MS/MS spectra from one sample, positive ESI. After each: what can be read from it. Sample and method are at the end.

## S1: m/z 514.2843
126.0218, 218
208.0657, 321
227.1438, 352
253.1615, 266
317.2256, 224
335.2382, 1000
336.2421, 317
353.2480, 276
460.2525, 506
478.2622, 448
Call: [M+H]+ of C26H43NO7S; best candidate, uncertain: 7-oxo-taurodeoxycholate, CC(CCC(=O)NCCS(=O)(=O)O)C1CCC2C3C(=O)CC4CC(O)CCC4(C)C3CC(O)C12C. Class: Steroids and steroid derivatives. Estimated probability 0.52. Retention time: 272 s.
Peak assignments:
478.2622 = C26H40NO5S+ (2 H2O lost)
460.2525 = C26H38NO4S+ (3 H2O lost)
353.2480 = C24H33O2+
335.2382 = C24H31O+
227.1438 = C16H19O+
208.0657 = C7H14NO4S+
126.0218 = C2H8NO3S+
Chance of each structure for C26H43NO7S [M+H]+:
7-oxo-taurodeoxycholate, CC(CCC(=O)NCCS(=O)(=O)O)C1CCC2C3C(=O)CC4CC(O)CCC4(C)C3CC(O)C12C (0.52)
something else (0.48)

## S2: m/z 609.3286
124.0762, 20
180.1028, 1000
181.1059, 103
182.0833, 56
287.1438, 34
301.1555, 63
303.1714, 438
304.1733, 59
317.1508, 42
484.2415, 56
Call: Ion C33H45N4O7+, likely [M+H]+ of C33H44N4O7; structure open. Class: Tetrapyrroles and derivatives. Estimated probability 0.87. Retention time: 275 s.
Peak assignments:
317.1508 = C17H21N2O4+
303.1714 = C17H23N2O3+
301.1555 = C17H21N2O3+
180.1028 = C10H14NO2+
Chance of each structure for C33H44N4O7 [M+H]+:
CCC1=C(C)C(Cc2[nH]c(Cc3[nH]c(CC4NC(=O)C(C)=C4CCO)c(C)c3CCC(=O)O)c(CCC(=O)O)c2C)NC1=O (0.30)
CC=C1C(=O)NC(Cc2[nH]c(Cc3[nH]c(=CC4NC(=O)C(C)C4CC)c(=CO)c3CCC(=O)O)c(CCC(=O)O)c2C)C1C (0.04)
CCC1C(=O)NC(Cc2[nH]c(Cc3[nH]c(C=C4NC(=O)C(C)C4CC)c(C)c3CCC(=O)O)c(CCC(=O)O)c2C)C1=CO (0.04)
something else (0.62)

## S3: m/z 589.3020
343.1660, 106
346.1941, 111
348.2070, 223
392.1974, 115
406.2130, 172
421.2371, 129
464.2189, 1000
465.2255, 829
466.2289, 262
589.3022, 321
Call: Ion C33H41N4O6+, likely [M+H]+ of C33H40N4O6; structure open. Class: Tetrapyrroles and derivatives. Estimated probability 0.87. Retention time: 284 s.
Peak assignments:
589.3022 = C33H41N4O6+ precursor
465.2255 = C26H31N3O5+•
464.2189 = C26H30N3O5+
406.2130 = C24H28N3O3+
392.1974 = C23H26N3O3+
348.2070 = C22H26N3O+
346.1941 = C22H24N3O+
343.1660 = C19H23N2O4+
Chance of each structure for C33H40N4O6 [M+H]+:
CC=C1C(=CC2=NC(=Cc3[nH]c(CC4NC(=O)C(CC)=C4C)c(C)c3CCC(=O)O)C(CCC(=O)O)=C2C)NC(=O)C1C (in silico) (0.13)
something else (0.87)

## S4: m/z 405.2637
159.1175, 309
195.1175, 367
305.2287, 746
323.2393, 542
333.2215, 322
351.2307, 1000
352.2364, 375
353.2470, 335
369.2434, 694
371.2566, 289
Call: Composition C24H37O5+; not identified further. Class: Steroids and steroid derivatives. Estimated probability 1.00. Retention time: 287 s.
Peak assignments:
369.2434 = C24H33O3+ (2 H2O lost)
333.2215 = C24H29O+ (H8O4 lost)
323.2393 = C23H31O+ (CH6O4 lost)
305.2287 = C23H29+
195.1175 = C15H15+
159.1175 = C12H15+

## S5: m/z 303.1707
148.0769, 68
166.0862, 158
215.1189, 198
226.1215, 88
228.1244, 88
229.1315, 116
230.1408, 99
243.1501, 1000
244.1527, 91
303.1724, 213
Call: Tentatively CCC1=C(C)C(=O)NC1=Cc1[nH]c(C)c(CCC(=O)O)c1C or a related isomer (C17H22N2O3, [M+H]+). Class: Tetrapyrroles and derivatives. Estimated probability 0.51. Retention time: 297 s.
Peak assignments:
303.1724 = C17H23N2O3+ precursor
243.1501 = C15H19N2O+ (C2H4O2 lost)
215.1189 = C13H15N2O+ (C4H8O2 lost)
166.0862 = C9H12NO2+
148.0769 = C9H10NO+
Chance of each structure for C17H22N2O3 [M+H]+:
CCC1=C(C)C(=O)NC1=Cc1[nH]c(C)c(CCC(=O)O)c1C (0.20)
CCC1=C(CC)C(=Cc2[nH]cc(CCC(=O)O)c2C)NC1=O (0.04)
CCC1=C(C)C(=O)NC1=Cc1cc(C)c(CCCC(=O)O)[nH]1 (0.03)
something else (0.73)

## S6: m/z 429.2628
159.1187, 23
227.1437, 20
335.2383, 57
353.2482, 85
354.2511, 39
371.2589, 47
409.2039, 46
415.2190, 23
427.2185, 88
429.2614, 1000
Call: Composition C24H38NaO5+; not identified further. This scan alone may not settle the call. Retention time: 300 s.

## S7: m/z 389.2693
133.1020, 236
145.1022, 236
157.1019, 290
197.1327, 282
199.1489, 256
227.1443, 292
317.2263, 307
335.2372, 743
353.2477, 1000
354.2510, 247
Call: Likely 7-Ketodeoxycholic acid, CC(CCC(=O)O)C1CCC2C3C(=O)CC4CC(O)CCC4(C)C3CC(O)C12C (C24H38O5, [M+H-H2O]+). Class: Steroids and steroid derivatives. Estimated probability 0.74. Retention time: 302 s.
Peak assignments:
353.2477 = C24H33O2+ (2 H2O lost)
335.2372 = C24H31O+ (3 H2O lost)
317.2263 = C24H29+ (H8O4 lost)
227.1443 = C16H19O+
199.1489 = C15H19+
197.1327 = C15H17+
157.1019 = C12H13+
145.1022 = C11H13+
133.1020 = C10H13+
Chance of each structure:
7-Ketodeoxycholic acid, CC(CCC(=O)O)C1CCC2C3C(=O)CC4CC(O)CCC4(C)C3CC(O)C12C as [M+H-H2O]+ (0.74)
9(11),(5beta)-Cholenic acid-3alpha-ol-12-one, CC(CCC(=O)O)C1CCC2C3CCC4CC(O)CCC4(C)C3=CC(=O)C12C as [M+H]+ (0.04)
something else (0.22)

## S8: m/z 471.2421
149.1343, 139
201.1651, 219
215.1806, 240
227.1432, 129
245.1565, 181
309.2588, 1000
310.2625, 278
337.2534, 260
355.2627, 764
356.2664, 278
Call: Ion C24H39O7S+, likely [M+H]+ of C24H38O7S; structure open. Class: Steroids and steroid derivatives. Estimated probability 0.85. Retention time: 304 s.
Peak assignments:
309.2588 = C23H33+
245.1565 = C13H25O2S+
227.1432 = C16H19O+
215.1806 = C16H23+
201.1651 = C15H21+
Chance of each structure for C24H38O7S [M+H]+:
CC(CCC(=O)O)C1CCC2C3CCC4CC(OS(=O)(=O)O)CCC4(C)C3CC(=O)C12C (in silico) (0.13)
something else (0.87)

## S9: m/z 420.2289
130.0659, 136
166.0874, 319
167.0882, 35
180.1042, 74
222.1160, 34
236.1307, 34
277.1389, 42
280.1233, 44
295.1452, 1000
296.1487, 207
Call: Best ion formula, uncertain: C25H30N3O3+. Estimated probability 0.61. Retention time: 311 s.
Peak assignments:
295.1452 = C18H19N2O2+
166.0874 = C9H12NO2+
130.0659 = C9H8N+

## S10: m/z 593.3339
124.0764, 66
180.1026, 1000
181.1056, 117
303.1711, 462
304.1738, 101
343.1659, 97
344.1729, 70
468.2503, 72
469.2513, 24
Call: [M+H]+ of C33H44N4O6; best candidate, uncertain: Urobilinogen, CCC1=C(C)C(Cc2[nH]c(Cc3[nH]c(CC4NC(=O)C(C)=C4CC)c(C)c3CCC(=O)O)c(CCC(=O)O)c2C)NC1=O. Class: Tetrapyrroles and derivatives. Estimated probability 0.69. Retention time: 329 s.
Peak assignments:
468.2503 = C26H34N3O5+
343.1659 = C19H23N2O4+
303.1711 = C17H23N2O3+
180.1026 = C10H14NO2+
124.0764 = C7H10NO+
Chance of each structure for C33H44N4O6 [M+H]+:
Urobilinogen, CCC1=C(C)C(Cc2[nH]c(Cc3[nH]c(CC4NC(=O)C(C)=C4CC)c(C)c3CCC(=O)O)c(CCC(=O)O)c2C)NC1=O (0.69)
CCC1=C(C)C(Cc2[nH]c(Cc3[nH]c(CC4NC(=O)C(CC)=C4C)c(C)c3CCC(=O)O)c(CCC(=O)O)c2C)NC1=O (0.06)
something else (0.25)

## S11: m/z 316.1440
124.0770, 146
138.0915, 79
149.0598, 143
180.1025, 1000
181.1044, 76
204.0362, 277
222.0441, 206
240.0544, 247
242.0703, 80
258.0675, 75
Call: Reads as calcium adduct ion (CaC13H26NO5+). Estimated probability 0.51. Retention time: 330 s.

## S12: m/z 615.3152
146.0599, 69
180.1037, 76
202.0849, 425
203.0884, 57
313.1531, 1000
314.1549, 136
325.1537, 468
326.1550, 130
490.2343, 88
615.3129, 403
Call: Likely Urobilinogen, CCC1=C(C)C(Cc2[nH]c(Cc3[nH]c(CC4NC(=O)C(C)=C4CC)c(C)c3CCC(=O)O)c(CCC(=O)O)c2C)NC1=O (C33H44N4O6, [M+Na]+). Class: Tetrapyrroles and derivatives. Estimated probability 0.72. Retention time: 330 s.
Peak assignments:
615.3129 = C33H44N4NaO6+ precursor
202.0849 = C10H13NNaO2+
180.1037 = C10H14NO2+
146.0599 = C9H8NO+
Chance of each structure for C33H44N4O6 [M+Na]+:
Urobilinogen, CCC1=C(C)C(Cc2[nH]c(Cc3[nH]c(CC4NC(=O)C(C)=C4CC)c(C)c3CCC(=O)O)c(CCC(=O)O)c2C)NC1=O (0.72)
CCC1=C(C)C(Cc2[nH]c(Cc3[nH]c(CC4NC(=O)C(CC)=C4C)c(C)c3CCC(=O)O)c(CCC(=O)O)c2C)NC1=O (0.08)
something else (0.20)

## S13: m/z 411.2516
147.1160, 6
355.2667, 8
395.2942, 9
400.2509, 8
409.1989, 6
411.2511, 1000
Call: Composition C24H36NaO4+; not identified further. This scan alone may not settle the call. Retention time: 351 s.

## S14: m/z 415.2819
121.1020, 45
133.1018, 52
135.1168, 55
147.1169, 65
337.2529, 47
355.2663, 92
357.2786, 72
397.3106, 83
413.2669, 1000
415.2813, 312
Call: Composition C24H40NaO4+; not identified further. Retention time: 369 s.

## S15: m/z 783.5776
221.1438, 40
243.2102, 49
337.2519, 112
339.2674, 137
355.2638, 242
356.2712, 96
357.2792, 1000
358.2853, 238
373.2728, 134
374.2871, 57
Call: Tentatively CC(CCC(=O)O)C1CCC2C3C(O)CC4CC(OC(=O)CCC(C)C5CCC6C7C(O)CC8CC(O)CCC8(C)C7CC(O)C56C)CCC4(C)C3CCC12C or a related isomer (C48H78O8, [M+H]+). Estimated probability 0.51. Retention time: 370 s.
Peak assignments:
373.2728 = C24H37O3+
357.2792 = C24H37O2+
355.2638 = C24H35O2+
339.2674 = C24H35O+
337.2519 = C24H33O+
243.2102 = C18H27+
Chance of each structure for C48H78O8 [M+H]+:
CC(CCC(=O)O)C1CCC2C3C(O)CC4CC(OC(=O)CCC(C)C5CCC6C7C(O)CC8CC(O)CCC8(C)C7CC(O)C56C)CCC4(C)C3CCC12C (0.38)
CC(CCC(=O)OC1CCC2(C)C(C1)CC(O)C1C2CC(O)C2(C)C(C(C)CCC(=O)O)CCC12)C1CCC2C3CCC4CC(O)CCC4(C)C3CC(O)C12C (0.10)
CC(CCC(=O)OC1CCC2(C)C(C1)CC(O)C1C2CC(O)C2(C)C(C(C)CCC(=O)O)CCC12)C1CCC2C3C(O)CC4CC(O)CCC4(C)C3CCC12C (0.07)
something else (0.45)

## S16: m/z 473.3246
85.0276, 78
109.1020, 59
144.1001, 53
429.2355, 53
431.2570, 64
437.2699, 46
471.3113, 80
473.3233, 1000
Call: Composition C27H46NaO5+; not identified further. This scan alone may not settle the call. Retention time: 372 s.

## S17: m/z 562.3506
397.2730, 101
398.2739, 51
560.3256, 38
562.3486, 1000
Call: [M+Na]+ of C33H49NO5; probably Phenylalanine conjugated chenodeoxycholic acid, CC(CCC(=O)NC(Cc1ccccc1)C(=O)O)C1CCC2C3C(O)CC4CC(O)CCC4(C)C3CCC12C or a near isomer. Estimated probability 0.76. Retention time: 385 s.
Chance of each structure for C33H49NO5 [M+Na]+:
Phenylalanine conjugated chenodeoxycholic acid, CC(CCC(=O)NC(Cc1ccccc1)C(=O)O)C1CCC2C3C(O)CC4CC(O)CCC4(C)C3CCC12C (0.13)
Phe-DCA, CC(CCC(=O)NC(Cc1ccccc1)C(=O)O)C1CCC2C3CCC4CC(O)CCC4(C)C3CC(O)C12C (0.12)
CC(CCC(=O)NC(Cc1ccccc1)C(=O)O)C1CCC2C3C(O)CC4CCCCC4(C)C3CC(O)C12C (in silico) (0.04)
something else (0.71)

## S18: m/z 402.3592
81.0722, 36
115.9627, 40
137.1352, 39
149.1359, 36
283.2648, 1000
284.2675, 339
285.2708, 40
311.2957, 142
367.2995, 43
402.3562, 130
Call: Composition C23H48NO4+; not identified further. This scan alone may not settle the call. Estimated probability 0.91. Retention time: 407 s.
Peak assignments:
402.3562 = C23H48NO4+ precursor
311.2957 = C20H39O2+ (C3H9NO2 lost)
283.2648 = C18H35O2+

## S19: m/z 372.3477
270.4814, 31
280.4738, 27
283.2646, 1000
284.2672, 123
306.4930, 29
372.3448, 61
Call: [M]+ of C22H46NO3; probably 2-hexadecanoyloxyethyl-(2-hydroxyethyl)-dimethylazanium, CCCCCCCCCCCCCCCC(=O)OCC[N+](C)(C)CCO or a near isomer. Estimated probability 0.82. Retention time: 419 s.
Peak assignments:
372.3448 = C22H46NO3+ precursor
283.2646 = C18H35O2+ (C4H11NO lost)
Chance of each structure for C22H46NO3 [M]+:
2-hexadecanoyloxyethyl-(2-hydroxyethyl)-dimethylazanium, CCCCCCCCCCCCCCCC(=O)OCC[N+](C)(C)CCO (0.82)
something else (0.18)

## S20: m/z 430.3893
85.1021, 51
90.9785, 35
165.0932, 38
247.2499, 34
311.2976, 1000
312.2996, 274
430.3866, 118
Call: Tentatively bis(2-hydroxyethyl)-methyl-(2-octadecanoyloxyethyl)azanium, CCCCCCCCCCCCCCCCCC(=O)OCC[N+](C)(CCO)CCO or a related isomer (C25H52NO4, [M]+). Estimated probability 0.62. Retention time: 447 s.
Peak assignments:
430.3866 = C25H52NO4+ precursor
311.2976 = C20H39O2+
85.1021 = C6H13+
Chance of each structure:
bis(2-hydroxyethyl)-methyl-(2-octadecanoyloxyethyl)azanium, CCCCCCCCCCCCCCCCCC(=O)OCC[N+](C)(CCO)CCO as [M]+ (0.62)
2-(2-prop-2-enoxyethoxy)ethyl octadecanoate, C=CCOCCOCCOC(=O)CCCCCCCCCCCCCCCCC as [M+NH4]+ (0.04)
2-[2-[2-(methylamino)ethoxy]ethoxy]ethyl octadecanoate, CCCCCCCCCCCCCCCCCC(=O)OCCOCCOCCNC as [M+H]+ (0.03)
something else (0.31)

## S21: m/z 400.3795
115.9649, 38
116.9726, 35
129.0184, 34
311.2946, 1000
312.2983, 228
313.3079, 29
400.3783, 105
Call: Composition C24H50NO3+; not identified further. This scan alone may not settle the call. Estimated probability 0.97. Retention time: 457 s.
Peak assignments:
400.3783 = C24H50NO3+ precursor
311.2946 = C20H39O2+ (C4H11NO lost)
Chance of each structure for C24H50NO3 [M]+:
2-hydroxyethyl-dimethyl-(2-octadecanoyloxyethyl)azanium, CCCCCCCCCCCCCCCCCC(=O)OCC[N+](C)(C)CCO (0.42)
something else (0.58)

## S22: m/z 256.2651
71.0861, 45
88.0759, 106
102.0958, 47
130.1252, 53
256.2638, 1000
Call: Ion C16H34NO+, likely [M+H]+ of C16H33NO; structure open. Estimated probability 0.90. Retention time: 475 s.
Peak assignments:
256.2638 = C16H34NO+ precursor
88.0759 = C4H10NO+
71.0861 = C5H11+
Chance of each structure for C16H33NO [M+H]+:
Palmitamide, CCCCCCCCCCCCCCCC(N)=O (0.27)
5-methyl-N-(7-methyloctyl)hexanamide, CC(C)CCCCCCNC(=O)CCCC(C)C (0.05)
N-dodecylbutanamide, CCCCCCCCCCCCNC(=O)CCC (0.03)
something else (0.65)

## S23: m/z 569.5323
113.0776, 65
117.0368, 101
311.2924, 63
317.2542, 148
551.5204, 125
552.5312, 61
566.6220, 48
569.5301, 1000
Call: Reads as inorganic or metal-containing ion. This scan alone may not settle the call. Estimated probability 0.78. Retention time: 509 s.

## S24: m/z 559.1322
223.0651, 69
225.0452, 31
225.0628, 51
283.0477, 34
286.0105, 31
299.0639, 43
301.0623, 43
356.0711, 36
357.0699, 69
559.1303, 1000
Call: Reads as siloxane background ion. This scan alone may not settle the call. Estimated probability 0.93. Retention time: 510 s.

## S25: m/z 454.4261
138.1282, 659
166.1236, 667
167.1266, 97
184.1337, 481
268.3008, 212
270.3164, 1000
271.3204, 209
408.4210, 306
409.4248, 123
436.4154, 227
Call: Tentatively 10-(octadecylamino)-10-oxodecanoic acid, CCCCCCCCCCCCCCCCCCNC(=O)CCCCCCCCC(=O)O or a related isomer (C28H55NO3, [M+H]+). Class: Fatty Acyls. Estimated probability 0.69. Retention time: 555 s.
Peak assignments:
436.4154 = C28H54NO2+ (H2O lost)
408.4210 = C27H54NO+ (CH2O2 lost)
270.3164 = C18H40N+
268.3008 = C18H38N+
184.1337 = C10H18NO2+
166.1236 = C10H16NO+
138.1282 = C9H16N+
Chance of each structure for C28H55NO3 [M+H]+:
10-(octadecylamino)-10-oxodecanoic acid, CCCCCCCCCCCCCCCCCCNC(=O)CCCCCCCCC(=O)O (0.69)
something else (0.31)

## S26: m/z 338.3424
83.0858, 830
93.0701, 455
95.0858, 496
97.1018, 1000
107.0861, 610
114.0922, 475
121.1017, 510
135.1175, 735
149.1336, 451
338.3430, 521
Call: Ion C22H44NO+, likely [M+H]+ of C22H43NO; structure open. Class: Fatty Acyls. Estimated probability 0.96. Retention time: 558 s.
Peak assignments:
338.3430 = C22H44NO+ precursor
149.1336 = C11H17+
135.1175 = C10H15+
121.1017 = C9H13+
114.0922 = C6H12NO+
107.0861 = C8H11+
97.1018 = C7H13+
95.0858 = C7H11+
93.0701 = C7H9+
83.0858 = C6H11+

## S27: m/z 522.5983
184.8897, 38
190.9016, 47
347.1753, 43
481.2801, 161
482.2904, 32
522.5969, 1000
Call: Composition C36H76N+; not identified further. Retention time: 563 s.

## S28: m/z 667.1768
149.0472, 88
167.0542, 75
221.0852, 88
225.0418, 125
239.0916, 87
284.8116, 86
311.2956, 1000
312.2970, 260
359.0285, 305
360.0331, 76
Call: Reads as siloxane background ion. Estimated probability 0.95. Retention time: 575 s.

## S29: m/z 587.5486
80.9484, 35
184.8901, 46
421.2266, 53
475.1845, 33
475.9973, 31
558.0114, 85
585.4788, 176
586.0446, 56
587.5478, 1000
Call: Composition C36H72N2NaO2+; not identified further. Another ion of the same compound would help confirm this. Retention time: 595 s.

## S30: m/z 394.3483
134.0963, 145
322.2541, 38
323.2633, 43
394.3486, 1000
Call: Likely DODPA, CC(C)(C)CC(C)(C)c1ccc(Nc2ccc(C(C)(C)CC(C)(C)C)cc2)cc1 (C28H43N, [M+H]+). Class: Benzene and substituted derivatives. Estimated probability 0.71. Retention time: 598 s.
Peak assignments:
394.3486 = C28H44N+ precursor
323.2633 = C23H33N+•
322.2541 = C23H32N+ (C5H12 lost)
134.0963 = C9H12N+
Chance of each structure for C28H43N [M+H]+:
DODPA, CC(C)(C)CC(C)(C)c1ccc(Nc2ccc(C(C)(C)CC(C)(C)C)cc2)cc1 (0.71)
CCCCCC(C)(C)c1ccc(Nc2ccc(C(C)(C)CCCCC)cc2)cc1 (0.12)
CCC(C)(C)C(C)(C)c1ccc(Nc2ccc(C(C)(C)C(C)(C)CC)cc2)cc1 (0.04)
something else (0.13)

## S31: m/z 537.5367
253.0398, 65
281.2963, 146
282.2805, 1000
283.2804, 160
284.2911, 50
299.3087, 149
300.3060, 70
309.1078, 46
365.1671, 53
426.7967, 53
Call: Tentatively N-[2-(hexadecanoylamino)ethyl]hexadecanamide, CCCCCCCCCCCCCCCC(=O)NCCNC(=O)CCCCCCCCCCCCCCC or a related isomer (C34H68N2O2, [M+H]+). Class: Fatty Acyls. This scan alone may not settle the call. Estimated probability 0.68. Retention time: 598 s.
Peak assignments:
299.3087 = C18H39N2O+
282.2805 = C18H36NO+
281.2963 = C18H37N2+
Chance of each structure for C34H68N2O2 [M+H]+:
N-[2-(hexadecanoylamino)ethyl]hexadecanamide, CCCCCCCCCCCCCCCC(=O)NCCNC(=O)CCCCCCCCCCCCCCC (0.68)
something else (0.32)

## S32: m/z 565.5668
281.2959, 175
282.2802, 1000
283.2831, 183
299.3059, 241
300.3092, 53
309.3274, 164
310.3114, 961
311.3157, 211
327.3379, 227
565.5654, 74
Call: [M+H]+ of C36H72N2O2; probably N-[2-(hexadecanoylamino)ethyl]octadecanamide, CCCCCCCCCCCCCCCCCC(=O)NCCNC(=O)CCCCCCCCCCCCCCC or a near isomer. Class: Fatty Acyls. Estimated probability 0.73. Retention time: 601 s.
Peak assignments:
565.5654 = C36H73N2O2+ precursor
327.3379 = C20H43N2O+
310.3114 = C20H40NO+
309.3274 = C20H41N2+
299.3059 = C18H39N2O+
282.2802 = C18H36NO+
281.2959 = C18H37N2+
Chance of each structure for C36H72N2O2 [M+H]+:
N-[2-(hexadecanoylamino)ethyl]octadecanamide, CCCCCCCCCCCCCCCCCC(=O)NCCNC(=O)CCCCCCCCCCCCCCC (0.73)
something else (0.27)

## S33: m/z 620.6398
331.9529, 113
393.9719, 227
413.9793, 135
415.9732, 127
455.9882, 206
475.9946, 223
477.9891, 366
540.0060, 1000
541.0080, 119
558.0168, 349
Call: Reads as inorganic or metal-containing ion. This scan alone may not settle the call. Estimated probability 0.56. Retention time: 615 s.

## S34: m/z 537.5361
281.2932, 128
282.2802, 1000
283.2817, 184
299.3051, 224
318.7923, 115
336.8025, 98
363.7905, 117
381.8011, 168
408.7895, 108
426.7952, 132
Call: Tentatively N-[2-(hexadecanoylamino)ethyl]hexadecanamide, CCCCCCCCCCCCCCCC(=O)NCCNC(=O)CCCCCCCCCCCCCCC or a related isomer (C34H68N2O2, [M+H]+). Class: Fatty Acyls. Estimated probability 0.65. Retention time: 631 s.
Peak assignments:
299.3051 = C18H39N2O+
282.2802 = C18H36NO+
Chance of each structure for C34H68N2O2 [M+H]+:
N-[2-(hexadecanoylamino)ethyl]hexadecanamide, CCCCCCCCCCCCCCCC(=O)NCCNC(=O)CCCCCCCCCCCCCCC (0.65)
something else (0.35)

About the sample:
Organism or sample type: Acinonyx jubatus
MS platform: maXis
Study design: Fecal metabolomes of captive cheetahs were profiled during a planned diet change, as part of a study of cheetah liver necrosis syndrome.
Method: C18 UHPLC, maXis Q-TOF, positive mode
Material: feces
Extract: 50% methanol
Treatment: diet transition phase 1
Dataset: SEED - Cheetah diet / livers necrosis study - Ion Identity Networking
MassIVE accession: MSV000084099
